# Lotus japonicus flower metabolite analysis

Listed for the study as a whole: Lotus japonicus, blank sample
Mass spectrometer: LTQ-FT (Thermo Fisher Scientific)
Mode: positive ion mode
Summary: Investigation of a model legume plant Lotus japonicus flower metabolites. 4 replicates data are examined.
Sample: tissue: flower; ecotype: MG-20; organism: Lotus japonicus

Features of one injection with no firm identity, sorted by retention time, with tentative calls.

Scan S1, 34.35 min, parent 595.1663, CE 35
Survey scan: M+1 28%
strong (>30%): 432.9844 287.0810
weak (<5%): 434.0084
Best ion formula, uncertain: C27H31O15+. This scan alone may not settle the call. Some main peaks are unassigned, so the spectrum may be mixed.

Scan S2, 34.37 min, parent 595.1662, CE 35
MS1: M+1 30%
strong (>30%): 433.0621 [C16H17O14+] 287.0585 [C8H15O11+]
weak (<5%): 434.0685
Best ion formula, uncertain: C27H31O15+. This scan alone may not settle the call. Estimated probability 0.88.
Possible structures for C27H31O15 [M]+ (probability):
- Cyanidin-3-O-rutinoside, CC1OC(OCC2OC(Oc3cc4c(O)cc(O)cc4[o+]c3-c3ccc(O)c(O)c3)C(O)C(O)C2O)C(O)C(O)C1O 0.21
- none of these 0.79

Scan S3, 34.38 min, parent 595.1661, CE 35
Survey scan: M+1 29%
strong (>30%): 433.0366 [C19H13O12+] 287.0523 [C15H11O6+]
weak (<5%): 434.1186
Best ion formula, uncertain: C27H31O15+. Likely class: Flavonoids. Estimated probability 0.89.
Possible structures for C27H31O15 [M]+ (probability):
- Cyanidin-3-O-rutinoside, CC1OC(OCC2OC(Oc3cc4c(O)cc(O)cc4[o+]c3-c3ccc(O)c(O)c3)C(O)C(O)C2O)C(O)C(O)C1O 0.26
- none of these 0.74

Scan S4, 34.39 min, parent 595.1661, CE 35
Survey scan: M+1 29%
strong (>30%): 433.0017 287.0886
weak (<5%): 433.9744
Best ion formula, uncertain: C27H31O15+. This scan alone may not settle the call. Some main peaks are unassigned, so the spectrum may be mixed.

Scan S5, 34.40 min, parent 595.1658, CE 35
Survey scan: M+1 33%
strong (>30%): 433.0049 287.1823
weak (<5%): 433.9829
Best ion formula, uncertain: C27H31O15+. This scan alone may not settle the call. Some main peaks are unassigned, so the spectrum may be mixed.

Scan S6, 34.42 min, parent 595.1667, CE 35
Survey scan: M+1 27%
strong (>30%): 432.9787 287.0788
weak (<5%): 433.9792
Best ion formula, uncertain: C27H31O15+. This scan alone may not settle the call. Some main peaks are unassigned, so the spectrum may be mixed.

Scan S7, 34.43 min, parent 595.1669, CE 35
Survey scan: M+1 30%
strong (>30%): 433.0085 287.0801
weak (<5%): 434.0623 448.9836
Best ion formula, uncertain: C27H31O15+. This scan alone may not settle the call. Some main peaks are unassigned, so the spectrum may be mixed.

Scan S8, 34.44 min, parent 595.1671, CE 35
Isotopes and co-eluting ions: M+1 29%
strong (>30%): 433.0381 [C19H13O12+] 287.1031
medium (5-30%): 448.9751
weak (<5%): 434.1307
Best ion formula, uncertain: C27H31O15+. This scan alone may not settle the call. Estimated probability 0.88.
Possible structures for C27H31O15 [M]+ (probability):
- Cyanidin-3-O-rutinoside, CC1OC(OCC2OC(Oc3cc4c(O)cc(O)cc4[o+]c3-c3ccc(O)c(O)c3)C(O)C(O)C2O)C(O)C(O)C1O 0.21
- none of these 0.79

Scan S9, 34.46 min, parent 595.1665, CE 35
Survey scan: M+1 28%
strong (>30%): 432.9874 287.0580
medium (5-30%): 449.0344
Best ion formula, uncertain: C27H31O15+. This scan alone may not settle the call. Some main peaks are unassigned, so the spectrum may be mixed.

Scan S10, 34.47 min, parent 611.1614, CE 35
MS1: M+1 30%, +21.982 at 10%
strong (>30%): 287.0860
medium (5-30%): 449.0392 [C19H13O13+]
Best ion formula, uncertain: C27H31O16+. Estimated probability 0.64.

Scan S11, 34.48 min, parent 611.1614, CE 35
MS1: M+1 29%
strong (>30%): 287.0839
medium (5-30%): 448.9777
Best ion formula, uncertain: C27H31O16+. This scan alone may not settle the call. Estimated probability 0.88.
Possible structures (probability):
- Cyanidin-3,5-di-O-glucoside, [O-]c1cc(-c2[o+]c3cc(O)cc(OC4OC(CO)C(O)C(O)C4O)c3cc2OC2OC(CO)C(O)C(O)C2O)ccc1O as [M+H]+ 0.21
- Cyanidin-3-O-sophoroside, [O-]c1cc(-c2[o+]c3cc(O)cc(O)c3cc2OC2OC(CO)C(O)C(O)C2OC2OC(CO)C(O)C(O)C2O)ccc1O as [M+H]+ 0.05
- Cyanidin 3,3'-diglucoside, OCC1OC(Oc2cc(-c3[o+]c4cc(O)cc(O)c4cc3OC3OC(CO)C(O)C(O)C3O)ccc2O)C(O)C(O)C1O as [M]+ 0.03
- Luteolin-7,3'-di-O-glucoside, O=c1cc(-c2ccc(O)c(OC3OC(CO)C(O)C(O)C3O)c2)oc2cc(OC3OC(CO)C(O)C(O)C3O)cc(O)c12 as [M+H]+ 0.03
- none of these 0.68

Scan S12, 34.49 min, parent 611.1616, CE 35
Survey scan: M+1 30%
strong (>30%): 287.0985 [C9H19O10+]
medium (5-30%): 448.9969
Best ion formula, uncertain: C27H31O16+. Estimated probability 0.63.

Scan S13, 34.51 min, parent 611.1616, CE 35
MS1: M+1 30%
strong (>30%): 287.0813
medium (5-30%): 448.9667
Best ion formula, uncertain: C27H31O16+. This scan alone may not settle the call. Some main peaks are unassigned, so the spectrum may be mixed.

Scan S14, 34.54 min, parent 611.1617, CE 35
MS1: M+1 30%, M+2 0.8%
strong (>30%): 287.0865
medium (5-30%): 449.0553 [C16H17O15+]
Best ion formula, uncertain: C27H31O16+. Estimated probability 0.89.

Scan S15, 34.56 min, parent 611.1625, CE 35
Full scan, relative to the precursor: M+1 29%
strong (>30%): 287.1122 [C13H19O7+]
medium (5-30%): 448.9741
Best ion formula, uncertain: C27H31O16+. This scan alone may not settle the call. Estimated probability 0.88.
Possible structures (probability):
- Cyanidin-3,5-di-O-glucoside, [O-]c1cc(-c2[o+]c3cc(O)cc(OC4OC(CO)C(O)C(O)C4O)c3cc2OC2OC(CO)C(O)C(O)C2O)ccc1O as [M+H]+ 0.21
- Cyanidin-3-O-sophoroside, [O-]c1cc(-c2[o+]c3cc(O)cc(O)c3cc2OC2OC(CO)C(O)C(O)C2OC2OC(CO)C(O)C(O)C2O)ccc1O as [M+H]+ 0.05
- Cyanidin 3,3'-diglucoside, OCC1OC(Oc2cc(-c3[o+]c4cc(O)cc(O)c4cc3OC3OC(CO)C(O)C(O)C3O)ccc2O)C(O)C(O)C1O as [M]+ 0.03
- Luteolin-7,3'-di-O-glucoside, O=c1cc(-c2ccc(O)c(OC3OC(CO)C(O)C(O)C3O)c2)oc2cc(OC3OC(CO)C(O)C(O)C3O)cc(O)c12 as [M+H]+ 0.03
- none of these 0.68
